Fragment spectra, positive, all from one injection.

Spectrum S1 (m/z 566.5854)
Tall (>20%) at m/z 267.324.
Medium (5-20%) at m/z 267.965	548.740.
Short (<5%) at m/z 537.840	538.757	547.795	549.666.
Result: Best ion formula, uncertain: C37H76NO2+. This scan alone may not settle the call. Much of the strong signal is not assigned to this ion. Eluted at 3772 s.

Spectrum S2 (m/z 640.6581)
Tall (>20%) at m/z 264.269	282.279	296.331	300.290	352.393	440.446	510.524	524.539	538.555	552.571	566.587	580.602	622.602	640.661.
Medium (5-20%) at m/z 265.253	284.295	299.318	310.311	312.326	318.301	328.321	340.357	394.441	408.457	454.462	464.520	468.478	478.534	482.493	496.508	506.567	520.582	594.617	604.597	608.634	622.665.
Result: Losses from the precursor: CH4O to 608.634, C2H6O to 594.617. Eluted at 3784 s.

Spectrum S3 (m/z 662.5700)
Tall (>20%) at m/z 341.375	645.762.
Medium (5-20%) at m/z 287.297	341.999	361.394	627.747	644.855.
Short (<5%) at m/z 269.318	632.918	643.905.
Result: Ion formula C41H76NO5+; adduct and structure open. This scan alone may not settle the call. Eluted at 3762 s.

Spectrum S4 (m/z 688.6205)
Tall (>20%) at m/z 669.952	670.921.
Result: Likely inorganic or metal-containing ion. This scan alone may not settle the call. Eluted at 3792 s.

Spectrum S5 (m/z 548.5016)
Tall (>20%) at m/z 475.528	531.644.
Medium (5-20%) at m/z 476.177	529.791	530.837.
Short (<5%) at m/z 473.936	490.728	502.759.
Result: Likely inorganic or metal-containing ion. Eluted at 3765 s.

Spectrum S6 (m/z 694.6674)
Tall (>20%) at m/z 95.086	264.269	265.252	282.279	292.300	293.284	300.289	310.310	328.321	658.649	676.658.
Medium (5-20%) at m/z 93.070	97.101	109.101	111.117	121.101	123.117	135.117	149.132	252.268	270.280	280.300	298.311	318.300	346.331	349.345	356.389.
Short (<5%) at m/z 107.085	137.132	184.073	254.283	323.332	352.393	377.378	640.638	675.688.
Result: C44H88NO4+; most likely C44H87NO4 as [M+H]+. No structure assigned. Likely class: Sphingolipids. Eluted at 3775 s.
Peaks: m/z 93.070 C7H9+; m/z 95.086 C7H11+; m/z 97.101 C7H13+; m/z 107.085 C8H11+; m/z 109.101 C8H13+; m/z 111.117 C8H15+; m/z 121.101 C9H13+; m/z 123.117 C9H15+; m/z 135.117 C10H15+; m/z 137.132 C10H17+; m/z 149.132 C11H17+; m/z 252.268 C17H34N+; m/z 264.269 C18H34N+; m/z 265.252 C18H33O+; m/z 270.280 C17H36NO+; m/z 280.300 C19H38N+; m/z 282.279 C18H36NO+; m/z 292.300 C20H38N+; m/z 293.284 C20H37O+; m/z 298.311 C19H40NO+; m/z 300.289 C18H38NO2+; m/z 310.310 C20H40NO+; m/z 318.300 C18H40NO3+; m/z 328.321 C20H42NO2+; m/z 346.331 C20H44NO3+; m/z 349.345 C24H45O+; m/z 352.393 C24H50N+; m/z 356.389 C23H50NO+; m/z 640.638 C44H82NO+ loss of 3 H2O; m/z 658.649 C44H84NO2+ loss of 2 H2O; m/z 676.658 C44H86NO3+ loss of H2O

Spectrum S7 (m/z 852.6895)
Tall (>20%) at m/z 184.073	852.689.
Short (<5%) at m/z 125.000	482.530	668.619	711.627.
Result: Likely the lipid PC O-42:4 (C50H94NO7P, [M+H]+). Eluted at 3789 s.
Peaks: m/z 184.073 C5H15NO4P+; m/z 482.530 C32H68NO+; m/z 711.627 C47H83O4+; m/z 852.689 C50H95NO7P+ (precursor)

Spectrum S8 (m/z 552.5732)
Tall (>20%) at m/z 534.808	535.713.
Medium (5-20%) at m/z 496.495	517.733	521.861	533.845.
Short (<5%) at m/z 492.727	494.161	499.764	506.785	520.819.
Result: Likely inorganic or metal-containing ion. Eluted at 3775 s.

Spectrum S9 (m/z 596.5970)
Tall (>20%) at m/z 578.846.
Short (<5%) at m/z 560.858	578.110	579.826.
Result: Best ion formula, uncertain: C38H78NO3+. Much of the strong signal is not assigned to this ion. Eluted at 3778 s.

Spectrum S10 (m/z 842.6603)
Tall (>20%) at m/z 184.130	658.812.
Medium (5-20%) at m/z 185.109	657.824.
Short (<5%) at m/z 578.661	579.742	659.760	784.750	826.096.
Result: Best ion formula, uncertain: C48H93NO8P+. This scan alone may not settle the call. Much of the strong signal is not assigned to this ion. Eluted at 3767 s.

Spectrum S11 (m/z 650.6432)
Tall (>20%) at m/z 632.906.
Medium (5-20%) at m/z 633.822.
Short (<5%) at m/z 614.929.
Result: Best ion formula, uncertain: C42H84NO3+. Much of the strong signal is not assigned to this ion. Eluted at 3762 s.

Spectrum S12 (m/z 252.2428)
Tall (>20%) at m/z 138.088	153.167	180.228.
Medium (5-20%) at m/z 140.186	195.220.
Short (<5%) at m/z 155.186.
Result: Ion formula C15H30N3+; adduct and structure open. This scan alone may not settle the call. Much of the strong signal is not assigned to this ion. Eluted at 3772 s.

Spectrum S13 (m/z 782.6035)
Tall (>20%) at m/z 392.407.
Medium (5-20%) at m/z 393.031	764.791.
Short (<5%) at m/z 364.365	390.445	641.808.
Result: Best ion formula, uncertain: C45H85NO7P+. Much of the strong signal is not assigned to this ion. Eluted at 3764 s.

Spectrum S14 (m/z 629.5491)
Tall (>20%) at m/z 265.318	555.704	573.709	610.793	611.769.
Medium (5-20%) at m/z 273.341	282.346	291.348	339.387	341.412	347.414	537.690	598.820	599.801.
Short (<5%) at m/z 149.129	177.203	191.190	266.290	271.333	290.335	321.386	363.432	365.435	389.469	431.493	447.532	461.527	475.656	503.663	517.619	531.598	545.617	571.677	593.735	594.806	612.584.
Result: Likely inorganic or metal-containing ion. This scan alone may not settle the call. Eluted at 3755 s.

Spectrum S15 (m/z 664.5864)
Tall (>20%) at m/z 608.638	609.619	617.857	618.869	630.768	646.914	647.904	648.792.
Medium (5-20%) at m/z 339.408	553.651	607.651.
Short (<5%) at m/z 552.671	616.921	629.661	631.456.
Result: Best ion formula, uncertain: C41H78NO5+. This scan alone may not settle the call. Much of the strong signal is not assigned to this ion. Eluted at 3755 s.

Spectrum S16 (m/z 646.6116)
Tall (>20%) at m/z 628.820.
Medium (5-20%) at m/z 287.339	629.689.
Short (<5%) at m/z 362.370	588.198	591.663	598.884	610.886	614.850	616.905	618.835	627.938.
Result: Ion formula C42H80NO3+; adduct and structure open. This scan alone may not settle the call. Much of the strong signal is not assigned to this ion. Eluted at 3761 s.

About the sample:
Organism or sample type: Homo sapiens
Mass spectrometer: LTQ Orbitrap Velos
Method: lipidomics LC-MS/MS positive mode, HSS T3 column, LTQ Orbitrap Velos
Time: 24 h
Material: primary human airway epithelial cells
Treatment: mock infection
Title: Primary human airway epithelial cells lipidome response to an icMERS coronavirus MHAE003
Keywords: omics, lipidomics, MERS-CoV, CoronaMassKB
